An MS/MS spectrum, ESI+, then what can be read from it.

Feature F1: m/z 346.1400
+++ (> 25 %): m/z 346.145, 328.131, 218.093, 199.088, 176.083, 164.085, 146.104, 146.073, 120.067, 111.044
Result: Losses from the precursor: H2O to 328.131. Best ion formula, uncertain: C17H20N3O5+. (p = 0.59). RT 3.5 min.

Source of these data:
Source: Solanum tuberosum
Instrument: maXis Impact
Material: potato tuber
Flesh color: White
Treatment: Chips
Strain: Atlantic
Method: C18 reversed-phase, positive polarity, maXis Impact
Dataset: Potato Metabolites - C18-LC-MS/MS - Positive Polarity
Accession: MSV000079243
